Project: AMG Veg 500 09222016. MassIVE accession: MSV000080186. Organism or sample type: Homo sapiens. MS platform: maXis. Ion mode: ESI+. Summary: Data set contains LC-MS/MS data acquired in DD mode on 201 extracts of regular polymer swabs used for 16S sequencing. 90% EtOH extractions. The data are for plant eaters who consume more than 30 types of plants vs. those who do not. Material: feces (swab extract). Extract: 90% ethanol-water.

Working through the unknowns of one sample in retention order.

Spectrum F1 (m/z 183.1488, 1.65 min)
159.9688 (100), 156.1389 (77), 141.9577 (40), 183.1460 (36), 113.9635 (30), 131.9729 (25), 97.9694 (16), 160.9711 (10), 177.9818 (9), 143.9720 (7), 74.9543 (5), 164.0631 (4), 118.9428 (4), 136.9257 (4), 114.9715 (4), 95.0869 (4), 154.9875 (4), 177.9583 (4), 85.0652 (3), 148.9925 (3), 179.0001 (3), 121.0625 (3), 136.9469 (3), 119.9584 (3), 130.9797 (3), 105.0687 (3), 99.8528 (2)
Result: Best ion formula, uncertain: C10H19N2O+. This ion alone may not settle the call. Some main peaks are unassigned, so the spectrum may be mixed.

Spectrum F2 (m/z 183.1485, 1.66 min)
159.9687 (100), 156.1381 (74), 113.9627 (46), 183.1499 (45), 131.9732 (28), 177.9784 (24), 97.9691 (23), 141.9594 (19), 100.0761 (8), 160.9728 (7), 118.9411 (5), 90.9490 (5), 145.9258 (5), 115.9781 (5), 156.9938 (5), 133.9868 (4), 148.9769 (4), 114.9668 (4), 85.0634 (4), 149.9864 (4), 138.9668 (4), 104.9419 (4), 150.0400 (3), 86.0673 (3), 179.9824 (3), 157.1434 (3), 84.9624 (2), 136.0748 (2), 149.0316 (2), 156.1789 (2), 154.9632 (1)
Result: Ion C10H19N2O+, likely [M+H]+ of C10H18N2O; structure open. Some main peaks are unassigned, so the spectrum may be mixed.

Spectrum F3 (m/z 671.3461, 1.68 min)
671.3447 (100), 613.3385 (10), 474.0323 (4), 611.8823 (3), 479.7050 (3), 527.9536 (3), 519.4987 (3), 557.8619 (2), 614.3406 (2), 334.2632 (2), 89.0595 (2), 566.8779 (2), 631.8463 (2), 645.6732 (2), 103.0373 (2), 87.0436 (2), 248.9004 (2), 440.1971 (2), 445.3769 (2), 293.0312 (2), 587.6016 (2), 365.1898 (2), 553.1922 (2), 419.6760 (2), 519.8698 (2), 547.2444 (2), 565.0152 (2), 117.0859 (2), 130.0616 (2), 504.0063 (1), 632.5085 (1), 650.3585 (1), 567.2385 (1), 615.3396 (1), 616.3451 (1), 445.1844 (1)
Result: Low-mass fragments fit 89.0595 C4H9O2+, 87.0436 C4H7O2+. Possible markers: 89.0595 (polyethylene glycol unit). No formula scored well. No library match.

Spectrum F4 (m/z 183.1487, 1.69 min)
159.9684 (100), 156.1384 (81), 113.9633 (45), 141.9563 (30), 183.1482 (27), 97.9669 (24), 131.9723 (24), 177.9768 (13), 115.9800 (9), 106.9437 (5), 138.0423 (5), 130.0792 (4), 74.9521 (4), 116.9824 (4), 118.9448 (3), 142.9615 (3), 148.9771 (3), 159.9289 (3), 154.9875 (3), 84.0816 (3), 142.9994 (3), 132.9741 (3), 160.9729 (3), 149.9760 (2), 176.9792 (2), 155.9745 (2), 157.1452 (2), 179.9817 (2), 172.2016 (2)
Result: Ion C10H19N2O+, likely [M+H]+ of C10H18N2O; structure open. Some main peaks are unassigned, so the spectrum may be mixed.

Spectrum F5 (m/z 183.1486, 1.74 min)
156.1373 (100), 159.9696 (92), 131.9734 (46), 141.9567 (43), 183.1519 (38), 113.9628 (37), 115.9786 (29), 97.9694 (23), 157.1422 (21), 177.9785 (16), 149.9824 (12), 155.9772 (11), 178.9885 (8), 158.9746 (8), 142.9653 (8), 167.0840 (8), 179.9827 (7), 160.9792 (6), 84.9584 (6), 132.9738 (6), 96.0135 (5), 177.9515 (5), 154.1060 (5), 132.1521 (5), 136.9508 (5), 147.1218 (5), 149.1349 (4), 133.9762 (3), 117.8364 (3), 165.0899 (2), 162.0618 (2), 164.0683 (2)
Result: Ion C10H19N2O+, likely [M+H]+ of C10H18N2O; structure open. Some main peaks are unassigned, so the spectrum may be mixed.

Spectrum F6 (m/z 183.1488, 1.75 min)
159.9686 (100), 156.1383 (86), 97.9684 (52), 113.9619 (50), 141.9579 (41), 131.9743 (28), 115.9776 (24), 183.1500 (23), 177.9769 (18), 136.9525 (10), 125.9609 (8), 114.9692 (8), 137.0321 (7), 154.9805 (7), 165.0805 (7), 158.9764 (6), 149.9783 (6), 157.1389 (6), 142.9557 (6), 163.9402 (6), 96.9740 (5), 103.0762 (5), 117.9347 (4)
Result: Ion C10H19N2O+, likely [M+H]+ of C10H18N2O; structure open. Some main peaks are unassigned, so the spectrum may be mixed.

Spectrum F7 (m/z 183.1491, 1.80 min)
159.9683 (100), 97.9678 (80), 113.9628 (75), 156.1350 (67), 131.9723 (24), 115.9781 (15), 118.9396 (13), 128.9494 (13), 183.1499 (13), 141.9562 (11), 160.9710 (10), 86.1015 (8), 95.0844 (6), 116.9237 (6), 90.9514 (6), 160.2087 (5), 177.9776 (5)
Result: Likely inorganic or metal-containing ion. This scan alone may not settle the call.

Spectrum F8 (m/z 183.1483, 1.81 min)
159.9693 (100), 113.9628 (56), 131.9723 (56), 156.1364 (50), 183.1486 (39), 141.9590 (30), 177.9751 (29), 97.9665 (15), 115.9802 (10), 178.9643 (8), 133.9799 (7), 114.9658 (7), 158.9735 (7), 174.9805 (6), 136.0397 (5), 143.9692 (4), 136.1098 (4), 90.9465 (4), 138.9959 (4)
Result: Likely inorganic or metal-containing ion. This scan alone may not settle the call.
